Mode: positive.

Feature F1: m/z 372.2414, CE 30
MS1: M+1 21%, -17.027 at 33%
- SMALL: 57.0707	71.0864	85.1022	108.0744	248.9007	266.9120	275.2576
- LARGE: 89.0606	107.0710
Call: Likely 2-(2-dodecoxyethoxy)ethyl hydrogen sulfate, CCCCCCCCCCCCOCCOCCOS(=O)(=O)O or a close isomer (C16H34O6S, [M+NH4]+). Likely class: Organic sulfuric acids and derivatives. Confidence 0.72. tR 508 s.
Possible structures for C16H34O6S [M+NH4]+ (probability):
0.72 2-(2-dodecoxyethoxy)ethyl hydrogen sulfate, CCCCCCCCCCCCOCCOCCOS(=O)(=O)O
0.28 not listed
Peak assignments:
57.0707 C4H9+
71.0864 C5H11+
85.1022 C6H13+
89.0606 C4H9O2+
107.0710 C4H11O3+

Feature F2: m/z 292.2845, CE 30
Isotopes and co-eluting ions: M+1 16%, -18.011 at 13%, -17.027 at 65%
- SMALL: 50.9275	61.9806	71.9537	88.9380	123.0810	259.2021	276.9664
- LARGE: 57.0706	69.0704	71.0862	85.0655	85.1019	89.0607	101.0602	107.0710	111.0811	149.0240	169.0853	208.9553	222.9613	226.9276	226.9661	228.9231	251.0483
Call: Unknown. tR 510 s.

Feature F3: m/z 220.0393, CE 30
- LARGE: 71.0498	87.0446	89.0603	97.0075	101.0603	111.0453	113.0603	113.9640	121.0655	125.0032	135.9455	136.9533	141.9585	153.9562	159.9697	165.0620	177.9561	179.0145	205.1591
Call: Likely iron adduct ion: FeC7H16O4+. Confidence 0.68. tR 472 s.

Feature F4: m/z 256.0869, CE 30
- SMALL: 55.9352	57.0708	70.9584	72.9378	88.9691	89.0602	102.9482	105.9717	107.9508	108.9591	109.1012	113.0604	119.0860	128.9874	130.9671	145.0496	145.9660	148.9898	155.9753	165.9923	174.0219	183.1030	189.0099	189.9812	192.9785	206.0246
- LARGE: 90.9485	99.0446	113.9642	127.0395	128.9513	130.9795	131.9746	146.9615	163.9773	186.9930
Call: Likely iron adduct ion: FeC10H20N2O2+. Confidence 0.95. tR 474 s.

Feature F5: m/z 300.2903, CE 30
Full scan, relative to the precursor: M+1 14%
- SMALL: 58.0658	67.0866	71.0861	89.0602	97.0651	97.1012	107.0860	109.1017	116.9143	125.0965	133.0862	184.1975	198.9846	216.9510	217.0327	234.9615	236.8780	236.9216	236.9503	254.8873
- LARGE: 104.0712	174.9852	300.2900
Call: Unknown. tR 486 s.

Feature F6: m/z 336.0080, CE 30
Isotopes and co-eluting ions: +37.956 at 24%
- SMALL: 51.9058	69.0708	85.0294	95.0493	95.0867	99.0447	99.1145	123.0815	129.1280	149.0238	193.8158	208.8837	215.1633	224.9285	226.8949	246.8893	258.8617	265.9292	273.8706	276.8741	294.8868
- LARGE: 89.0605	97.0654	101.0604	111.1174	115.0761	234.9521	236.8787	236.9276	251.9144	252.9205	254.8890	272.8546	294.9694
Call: Likely metal adduct ion. Confidence 0.54. tR 498 s.

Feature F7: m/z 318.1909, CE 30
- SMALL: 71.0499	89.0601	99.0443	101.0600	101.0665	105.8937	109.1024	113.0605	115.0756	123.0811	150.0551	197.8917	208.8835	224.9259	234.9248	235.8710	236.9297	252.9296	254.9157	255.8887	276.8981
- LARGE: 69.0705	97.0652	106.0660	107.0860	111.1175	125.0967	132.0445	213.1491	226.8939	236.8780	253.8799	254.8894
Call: Best ion formula, uncertain: C15H28NO6+. This spectrum alone may not be enough to confirm it. Confidence 0.73. The spectrum may be mixed. tR 488 s.
Peak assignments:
69.0705 C5H9+
71.0499 C4H7O+
89.0601 C4H9O2+
97.0652 C6H9O+
99.0443 C5H7O2+
101.0600 C5H9O2+
107.0860 C8H11+
109.1024 C8H13+
111.1175 C8H15+
113.0605 C6H9O2+
115.0756 C6H11O2+
123.0811 C8H11O+
125.0967 C8H13O+
150.0551 C8H8NO2+
213.1491 C12H21O3+

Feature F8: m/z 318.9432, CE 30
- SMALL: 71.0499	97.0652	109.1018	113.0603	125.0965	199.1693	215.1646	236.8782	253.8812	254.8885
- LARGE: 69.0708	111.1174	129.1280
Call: No confident match or formula. The spectrum may be mixed. tR 484 s.

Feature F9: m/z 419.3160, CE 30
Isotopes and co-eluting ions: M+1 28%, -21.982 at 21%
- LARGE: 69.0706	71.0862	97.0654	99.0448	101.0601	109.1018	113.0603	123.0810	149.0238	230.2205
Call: C26H43O4+; most likely C26H42O4 as [M+H]+. No structure assigned. Confidence 0.89. tR 496 s.
Possible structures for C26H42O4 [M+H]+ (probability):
0.26 Diisononyl phthalate, CC(C)CCCCCCOC(=O)c1ccccc1C(=O)OCCCCCCC(C)C
0.03 bis(3,7-dimethylocta-1,6-dien-3-yl) hexanedioate, C=CC(C)(CCC=C(C)C)OC(=O)CCCCC(=O)OC(C)(C=C)CCC=C(C)C
0.71 not listed
Peak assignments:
69.0706 C5H9+
71.0862 C5H11+
97.0654 C6H9O+
99.0448 C5H7O2+
101.0601 C5H9O2+
109.1018 C8H13+
113.0603 C6H9O2+
123.0810 C8H11O+
149.0238 C8H5O3+

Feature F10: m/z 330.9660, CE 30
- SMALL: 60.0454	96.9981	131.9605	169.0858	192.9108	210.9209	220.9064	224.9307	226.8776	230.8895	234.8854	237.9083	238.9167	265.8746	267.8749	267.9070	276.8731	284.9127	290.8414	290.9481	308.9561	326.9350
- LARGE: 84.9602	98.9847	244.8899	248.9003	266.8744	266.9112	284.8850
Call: Likely inorganic or metal-containing ion. Confidence 0.80. The spectrum may be mixed. tR 484 s.

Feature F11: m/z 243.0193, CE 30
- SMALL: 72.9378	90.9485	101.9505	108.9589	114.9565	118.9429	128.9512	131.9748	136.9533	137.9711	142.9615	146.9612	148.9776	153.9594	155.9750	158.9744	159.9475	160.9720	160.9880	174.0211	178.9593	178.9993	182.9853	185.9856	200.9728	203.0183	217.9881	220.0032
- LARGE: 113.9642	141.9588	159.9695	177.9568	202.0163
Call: Likely inorganic or metal-containing ion. Confidence 0.80. tR 500 s.

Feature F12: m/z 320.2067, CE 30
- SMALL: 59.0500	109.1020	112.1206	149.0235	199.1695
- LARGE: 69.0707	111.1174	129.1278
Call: C15H30NO6+; most likely C15H26O6 as [M+NH4]+. No structure assigned. Confidence 0.78. The spectrum may be mixed. tR 506 s.
Peak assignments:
69.0707 C5H9+
111.1174 C8H15+
129.1278 C8H17O+
199.1695 C12H23O2+

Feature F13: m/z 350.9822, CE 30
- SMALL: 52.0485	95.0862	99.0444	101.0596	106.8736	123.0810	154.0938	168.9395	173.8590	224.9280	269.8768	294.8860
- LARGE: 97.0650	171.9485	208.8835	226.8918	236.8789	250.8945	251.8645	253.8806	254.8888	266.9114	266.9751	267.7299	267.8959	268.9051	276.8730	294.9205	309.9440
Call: Likely inorganic or metal-containing ion. Confidence 0.80. tR 476 s.

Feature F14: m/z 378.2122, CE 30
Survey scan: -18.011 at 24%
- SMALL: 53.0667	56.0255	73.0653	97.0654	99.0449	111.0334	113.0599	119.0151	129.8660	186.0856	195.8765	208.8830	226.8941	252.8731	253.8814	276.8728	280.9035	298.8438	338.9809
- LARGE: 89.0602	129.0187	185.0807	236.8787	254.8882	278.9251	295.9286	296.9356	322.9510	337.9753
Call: Unknown. tR 470 s.

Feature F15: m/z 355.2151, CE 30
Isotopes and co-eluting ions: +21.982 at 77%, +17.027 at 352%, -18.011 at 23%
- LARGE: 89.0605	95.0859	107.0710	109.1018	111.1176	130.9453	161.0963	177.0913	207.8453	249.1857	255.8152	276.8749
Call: Best ion formula, uncertain: C16H35O6S+. This ion alone may not settle the call. Confidence 0.89. tR 512 s.
Peak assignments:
89.0605 C4H9O2+
95.0859 C7H11+
107.0710 C4H11O3+
109.1018 C8H13+
111.1176 C8H15+
161.0963 C11H13O+
177.0913 C11H13O2+
249.1857 C16H25O2+

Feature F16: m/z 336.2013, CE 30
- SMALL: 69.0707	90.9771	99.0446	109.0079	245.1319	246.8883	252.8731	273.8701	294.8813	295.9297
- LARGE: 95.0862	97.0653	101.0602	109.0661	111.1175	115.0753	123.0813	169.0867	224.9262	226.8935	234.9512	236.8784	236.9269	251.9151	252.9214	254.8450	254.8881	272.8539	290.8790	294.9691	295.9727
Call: Best ion formula, uncertain: C15H30NO7+. This spectrum alone may not be enough to confirm it. Much of the strong signal is not assigned to this ion. The spectrum may be mixed. tR 466 s.

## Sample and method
Source given for the study: Reticulitermes speratus
Instrument: Q Exactive
This injection: tissue: Queen food; isolate: QF_MT552; organism: Reticulitermes speratus
